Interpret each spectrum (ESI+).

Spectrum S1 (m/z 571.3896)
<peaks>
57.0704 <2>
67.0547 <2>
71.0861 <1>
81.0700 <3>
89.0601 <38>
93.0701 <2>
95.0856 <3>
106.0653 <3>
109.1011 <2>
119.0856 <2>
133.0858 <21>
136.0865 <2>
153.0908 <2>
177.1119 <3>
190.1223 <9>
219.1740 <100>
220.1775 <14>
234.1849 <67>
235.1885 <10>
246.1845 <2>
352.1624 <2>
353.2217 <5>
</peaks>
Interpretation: By mass alone: 133.0858 C6H13O3+, 89.0601 C4H9O2+. No confident formula. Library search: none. Retention time: 3021 s.

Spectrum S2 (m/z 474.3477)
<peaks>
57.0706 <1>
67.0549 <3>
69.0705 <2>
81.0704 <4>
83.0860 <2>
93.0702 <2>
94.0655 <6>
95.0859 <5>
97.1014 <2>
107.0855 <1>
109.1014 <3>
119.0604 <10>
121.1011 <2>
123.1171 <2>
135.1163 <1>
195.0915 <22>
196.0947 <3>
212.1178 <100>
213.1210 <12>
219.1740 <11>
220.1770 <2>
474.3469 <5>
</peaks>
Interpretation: By mass alone: 119.0604 C7H7N2+, 94.0655 C6H8N+. No confident formula. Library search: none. Retention time: 3018 s.

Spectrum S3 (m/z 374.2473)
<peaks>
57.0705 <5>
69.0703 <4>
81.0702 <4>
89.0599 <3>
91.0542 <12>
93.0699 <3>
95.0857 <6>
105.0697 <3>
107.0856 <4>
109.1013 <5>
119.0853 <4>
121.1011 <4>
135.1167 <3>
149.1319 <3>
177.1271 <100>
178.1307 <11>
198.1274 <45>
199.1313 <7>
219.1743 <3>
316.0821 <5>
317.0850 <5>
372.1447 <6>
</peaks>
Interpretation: Ranked ion formulas (unconfirmed): C26H32NO+ 0.66; C18H36N3O3S+ 0.26. Assuming C26H32NO+: peaks explained: 198.1274 C14H16N+, 177.1271 C12H17O+, 119.0853 C9H11+, 109.1013 C8H13+, 107.0856 C8H11+, 95.0857 C7H11+, 91.0542 C7H7+, 81.0702 C6H9+, 57.0705 C4H9+. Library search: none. Retention time: 3008 s.

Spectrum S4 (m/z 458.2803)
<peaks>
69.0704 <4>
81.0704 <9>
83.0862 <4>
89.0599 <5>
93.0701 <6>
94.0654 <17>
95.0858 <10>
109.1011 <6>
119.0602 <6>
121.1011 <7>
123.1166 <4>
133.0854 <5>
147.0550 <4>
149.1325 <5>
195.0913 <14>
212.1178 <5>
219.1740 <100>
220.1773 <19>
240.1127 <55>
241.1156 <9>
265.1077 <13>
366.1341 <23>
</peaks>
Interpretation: By mass alone: 149.1325 C11H17+, 121.1011 C9H13+, 119.0602 C7H7N2+, 109.1011 C8H13+, 95.0858 C7H11+, 94.0654 C6H8N+, 93.0701 C7H9+, 89.0599 C4H9O2+, 81.0704 C6H9+. Ranked ion formulas (unconfirmed): C29H36N3O2+ 0.22. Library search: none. Retention time: 3022 s.

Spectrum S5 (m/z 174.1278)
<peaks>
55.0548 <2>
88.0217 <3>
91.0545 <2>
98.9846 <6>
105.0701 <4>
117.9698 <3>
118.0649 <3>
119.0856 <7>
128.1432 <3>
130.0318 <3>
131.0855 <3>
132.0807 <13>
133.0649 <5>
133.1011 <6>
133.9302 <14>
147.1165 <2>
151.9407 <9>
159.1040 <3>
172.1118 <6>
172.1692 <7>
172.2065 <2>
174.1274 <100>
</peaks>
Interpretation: Ion formula probably C12H16N+. Retention time: 3019 s.

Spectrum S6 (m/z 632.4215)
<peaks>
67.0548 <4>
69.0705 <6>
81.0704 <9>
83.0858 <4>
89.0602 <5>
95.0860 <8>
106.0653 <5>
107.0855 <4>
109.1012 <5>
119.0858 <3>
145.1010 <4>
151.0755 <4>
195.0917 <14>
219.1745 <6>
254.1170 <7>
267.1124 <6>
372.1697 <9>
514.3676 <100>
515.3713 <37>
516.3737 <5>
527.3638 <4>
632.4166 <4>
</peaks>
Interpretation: By mass alone: 109.1012 C8H13+, 95.0860 C7H11+, 81.0704 C6H9+. No confident formula. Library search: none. Retention time: 3014 s.

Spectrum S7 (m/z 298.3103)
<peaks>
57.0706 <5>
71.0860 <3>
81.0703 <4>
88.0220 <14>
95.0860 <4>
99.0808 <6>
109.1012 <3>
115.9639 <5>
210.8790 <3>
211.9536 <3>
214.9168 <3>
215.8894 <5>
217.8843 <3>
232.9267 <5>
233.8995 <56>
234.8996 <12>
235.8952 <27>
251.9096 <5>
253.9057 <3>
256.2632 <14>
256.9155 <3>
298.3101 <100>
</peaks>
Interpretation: Ion C19H40NO+, likely [M+H]+ of C19H39NO; structure open. Retention time: 3022 s.

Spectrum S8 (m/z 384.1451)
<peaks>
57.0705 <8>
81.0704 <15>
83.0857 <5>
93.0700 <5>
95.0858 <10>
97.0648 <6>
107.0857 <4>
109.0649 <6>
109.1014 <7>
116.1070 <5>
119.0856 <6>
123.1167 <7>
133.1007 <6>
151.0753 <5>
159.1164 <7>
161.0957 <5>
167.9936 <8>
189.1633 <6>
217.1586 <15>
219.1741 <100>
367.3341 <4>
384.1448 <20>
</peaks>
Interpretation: By mass alone: 123.1167 C9H15+, 119.0856 C9H11+, 109.1014 C8H13+, 109.0649 C7H9O+, 97.0648 C6H9O+, 95.0858 C7H11+, 93.0700 C7H9+, 81.0704 C6H9+. No confident formula. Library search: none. Retention time: 3014 s.

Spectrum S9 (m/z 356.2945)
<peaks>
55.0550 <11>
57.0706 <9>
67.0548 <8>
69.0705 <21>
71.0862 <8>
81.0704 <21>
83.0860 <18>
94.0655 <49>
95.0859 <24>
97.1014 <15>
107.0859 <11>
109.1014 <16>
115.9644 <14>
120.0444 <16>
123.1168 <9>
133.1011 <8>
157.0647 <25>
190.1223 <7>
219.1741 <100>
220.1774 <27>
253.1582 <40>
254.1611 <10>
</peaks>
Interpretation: Ion C24H38NO+, likely [M+H]+ of C24H37NO; structure open. Retention time: 3019 s.
Assigned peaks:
  m/z 219.1741 C15H23O+
  m/z 190.1223 C12H16NO+
  m/z 157.0647 C11H9O+
  m/z 133.1011 C10H13+
  m/z 123.1168 C9H15+
  m/z 120.0444 C7H6NO+
  m/z 109.1014 C8H13+
  m/z 107.0859 C8H11+
  m/z 97.1014 C7H13+
  m/z 95.0859 C7H11+
  m/z 94.0655 C6H8N+
  m/z 83.0860 C6H11+
  m/z 81.0704 C6H9+
  m/z 71.0862 C5H11+
  m/z 69.0705 C5H9+
  m/z 67.0548 C5H7+
  m/z 57.0706 C4H9+
  m/z 55.0550 C4H7+

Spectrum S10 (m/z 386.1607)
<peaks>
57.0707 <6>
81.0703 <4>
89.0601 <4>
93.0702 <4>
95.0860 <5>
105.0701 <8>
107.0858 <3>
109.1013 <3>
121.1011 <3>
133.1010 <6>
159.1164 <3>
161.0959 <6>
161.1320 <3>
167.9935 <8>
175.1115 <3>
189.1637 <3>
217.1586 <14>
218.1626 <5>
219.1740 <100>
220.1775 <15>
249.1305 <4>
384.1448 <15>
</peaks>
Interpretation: Ion formula probably C22H28NOS2+. Class: Benzothiazoles. Retention time: 3003 s.
Assigned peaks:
  m/z 219.1740 C15H23O+
  m/z 217.1586 C15H21O+
  m/z 167.9935 C7H6NS2+
  m/z 161.0959 C11H13O+
  m/z 133.1010 C10H13+
  m/z 105.0701 C8H9+
  m/z 95.0860 C7H11+
  m/z 93.0702 C7H9+
  m/z 57.0707 C4H9+

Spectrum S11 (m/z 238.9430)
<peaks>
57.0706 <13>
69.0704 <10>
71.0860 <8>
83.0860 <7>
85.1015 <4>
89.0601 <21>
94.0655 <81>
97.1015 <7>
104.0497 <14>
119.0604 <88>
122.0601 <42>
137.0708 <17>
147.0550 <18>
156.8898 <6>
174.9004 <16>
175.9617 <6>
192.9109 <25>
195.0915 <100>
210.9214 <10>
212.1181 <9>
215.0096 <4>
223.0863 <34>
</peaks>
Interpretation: No confident formula. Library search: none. Retention time: 3016 s.

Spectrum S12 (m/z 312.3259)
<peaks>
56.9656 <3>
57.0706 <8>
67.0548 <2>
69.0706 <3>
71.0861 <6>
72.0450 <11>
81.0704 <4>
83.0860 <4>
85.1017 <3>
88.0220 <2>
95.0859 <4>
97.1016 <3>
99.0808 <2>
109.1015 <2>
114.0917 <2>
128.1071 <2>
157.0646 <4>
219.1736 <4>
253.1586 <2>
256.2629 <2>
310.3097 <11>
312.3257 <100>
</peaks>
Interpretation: Ion C20H42NO+, likely [M+H]+ of C20H41NO; structure open. Retention time: 3015 s.
Assigned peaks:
  m/z 312.3257 C20H42NO+ precursor
  m/z 256.2629 C16H34NO+
  m/z 128.1071 C7H14NO+
  m/z 114.0917 C6H12NO+
  m/z 109.1015 C8H13+
  m/z 99.0808 C6H11O+
  m/z 97.1016 C7H13+
  m/z 95.0859 C7H11+
  m/z 85.1017 C6H13+
  m/z 83.0860 C6H11+
  m/z 81.0704 C6H9+
  m/z 72.0450 C3H6NO+
  m/z 71.0861 C5H11+
  m/z 69.0706 C5H9+
  m/z 67.0548 C5H7+
  m/z 57.0706 C4H9+

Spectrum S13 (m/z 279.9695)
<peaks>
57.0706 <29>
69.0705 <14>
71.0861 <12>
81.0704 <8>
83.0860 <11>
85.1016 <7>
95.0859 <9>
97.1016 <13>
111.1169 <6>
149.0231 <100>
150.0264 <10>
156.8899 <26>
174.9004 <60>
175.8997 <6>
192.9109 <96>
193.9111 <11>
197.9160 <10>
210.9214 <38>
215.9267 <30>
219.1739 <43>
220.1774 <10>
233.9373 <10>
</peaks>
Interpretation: No confident formula. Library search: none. Retention time: 3018 s.

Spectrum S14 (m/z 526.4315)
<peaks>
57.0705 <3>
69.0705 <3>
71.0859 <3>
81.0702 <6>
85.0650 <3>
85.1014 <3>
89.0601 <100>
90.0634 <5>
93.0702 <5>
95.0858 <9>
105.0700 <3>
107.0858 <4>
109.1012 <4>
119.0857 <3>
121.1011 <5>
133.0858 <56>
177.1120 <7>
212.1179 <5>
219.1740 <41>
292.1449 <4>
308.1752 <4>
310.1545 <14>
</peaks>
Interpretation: Ion C27H60NO8+, likely [M+NH4]+ of C27H56O8; structure open. Class: Organooxygen compounds. A better scan would help confirm this. Retention time: 3001 s.
Assigned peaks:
  m/z 219.1740 C15H23O+
  m/z 121.1011 C9H13+
  m/z 109.1012 C8H13+
  m/z 95.0858 C7H11+
  m/z 93.0702 C7H9+
  m/z 81.0702 C6H9+
Structure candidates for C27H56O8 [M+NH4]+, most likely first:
  CCCCCCCCCCCCCOCCOCCOCCOCCOCCOCCOCCO, p=0.15
  CCCCCCCCCCCC(C)OCCOCCOCCOCCOCCOCCOCCO (in silico), p=0.08
  not listed, p=0.77

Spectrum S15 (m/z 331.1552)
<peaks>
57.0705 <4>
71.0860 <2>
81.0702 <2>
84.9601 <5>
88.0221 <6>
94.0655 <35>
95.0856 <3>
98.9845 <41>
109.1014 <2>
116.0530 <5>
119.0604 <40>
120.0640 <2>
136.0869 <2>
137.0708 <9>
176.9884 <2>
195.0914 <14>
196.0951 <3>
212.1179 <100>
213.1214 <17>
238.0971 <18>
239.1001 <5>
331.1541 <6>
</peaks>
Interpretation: Ion formula probably C20H19N4O+. Class: Benzene and substituted derivatives. Retention time: 3006 s.
Assigned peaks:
  m/z 331.1541 C20H19N4O+ precursor
  m/z 238.0971 C14H12N3O+
  m/z 212.1179 C13H14N3+
  m/z 195.0914 C13H11N2+
  m/z 137.0708 C7H9N2O+
  m/z 119.0604 C7H7N2+
  m/z 94.0655 C6H8N+
  m/z 57.0705 C4H9+
Structure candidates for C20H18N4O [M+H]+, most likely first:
  1-(N,N'-diphenylcarbamimidoyl)-3-phenylurea, O=C(NC(=Nc1ccccc1)Nc1ccccc1)Nc1ccccc1, p=0.34
  not listed, p=0.66

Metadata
Organism or sample type: Nelumbo nucifera
Acquired on: Q Exactive
Study design: Lotus leaf (Nelumbinis Folium) was analysed by LC-MS/MS for a GNPS molecular networking workshop.
Method: Q Exactive
Material: leaf
Dataset: Workshop molecular network
